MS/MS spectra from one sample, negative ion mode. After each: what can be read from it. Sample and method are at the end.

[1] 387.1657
59.0140: 100 C2H3O2-
73.0299: 27 C3H5O2-
87.0089: 18 C3H3O3-
88.1147: 19
99.0447: 20 C5H7O2-
141.0172: 37
182.0627: 18
Ion formula probably C18H27O9-. The spectrum may be mixed. RT = 6.1 min CE 30.

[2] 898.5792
168.0431: 13 C4H11NO4P-
247.7575: 11
281.2483: 100 C18H33O2-
317.2133: 68
506.3269: 14
A weak lead: PC 38:5;O2, C46H82NO10P, [M+CH3COO]-. RT = 6.1 min CE 30.

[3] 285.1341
53.9231: 51
59.0139: 100 C2H3O2-
105.0313: 43
285.1354: 79 C14H21O6- (precursor)
Ion formula probably C14H21O6-. The spectrum may be mixed. RT = 6.1 min CE 30.

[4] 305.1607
59.0138: 100 C2H3O2-
66.9478: 19
106.1185: 16
141.0170: 32
Ion formula probably C14H25O7-. This scan alone may not settle the call. The spectrum may be mixed. RT = 6.1 min CE 30.

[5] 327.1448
59.0138: 100 C2H3O2-
87.0091: 53 C3H3O3-
126.9283: 45
Ion formula probably C16H23O7-. The spectrum may be mixed. RT = 6.1 min CE 30.

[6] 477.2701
57.0347: 32 C3H5O-
59.0140: 100 C2H3O2-
432.1509: 24
458.9844: 26
Ion formula probably C23H41O10-. The spectrum may be mixed. RT = 6.1 min CE 30.

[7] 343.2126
57.0346: 31 C3H5O-
59.0138: 100 C2H3O2-
87.0088: 19 C3H3O3-
146.0249: 22
241.2747: 21
276.7771: 20
283.2639: 65
Ion formula C18H31O6-; adduct and structure open. This scan alone may not settle the call. The spectrum may be mixed. RT = 6.1 min CE 30.

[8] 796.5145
281.2489: 100 C18H33O2-
301.2190: 33
317.2134: 53
633.3918: 31 C36H58O7P-
696.2929: 30
792.4267: 29
Ion formula probably C43H75NO10P-. This scan alone may not settle the call. RT = 6.1 min CE 30.

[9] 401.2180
57.0346: 23 C3H5O-
59.0138: 100 C2H3O2-
79.0375: 18
112.9100: 20
132.9937: 21
255.8205: 17
346.0331: 20
Ion formula probably C20H33O8-. The spectrum may be mixed. RT = 6.1 min CE 30.

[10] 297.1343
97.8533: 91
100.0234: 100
Ion formula probably C15H21O6-. This scan alone may not settle the call. The spectrum may be mixed. RT = 6.1 min CE 30.

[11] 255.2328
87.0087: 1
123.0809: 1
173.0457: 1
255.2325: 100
Ion formula probably C16H31O2-. This scan alone may not settle the call. RT = 6.1 min CE 30.

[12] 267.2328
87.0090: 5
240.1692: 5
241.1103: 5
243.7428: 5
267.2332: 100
Ion formula C17H31O2-; adduct and structure open. This scan alone may not settle the call. RT = 6.1 min CE 30.

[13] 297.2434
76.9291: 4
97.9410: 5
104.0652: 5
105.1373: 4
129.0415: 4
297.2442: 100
Ion formula probably C18H33O3-. This scan alone may not settle the call. RT = 6.1 min CE 30.

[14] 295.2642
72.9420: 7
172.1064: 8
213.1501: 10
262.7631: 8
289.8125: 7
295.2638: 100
Ion formula probably C19H35O2-. This scan alone may not settle the call. RT = 6.1 min CE 30.

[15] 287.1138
55.9541: 7
59.0138: 100 C2H3O2-
87.0089: 16 C3H3O3-
97.8878: 7
185.9636: 9
203.9748: 8
224.2735: 7
227.9739: 23
287.1143: 14 C13H19O7- (precursor)
Ion formula probably C13H19O7-. The spectrum may be mixed. RT = 6.1 min CE 30.

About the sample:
Species: Caenorhabditis elegans
MS platform: Thermo Orbitrap ID-X Tribrid
Run details: method: negative mode lipidomics, C18; medium: NGM plates with OP50, 51 mM NaCl; material: whole worms (day 1 adults); genotype: wild type; time: day 1 adult; chromatography: Reversed phase; Thermo Accucore Vanquish C18+ UHPLC (100 x 2.1mm, 1.5um)
Dataset: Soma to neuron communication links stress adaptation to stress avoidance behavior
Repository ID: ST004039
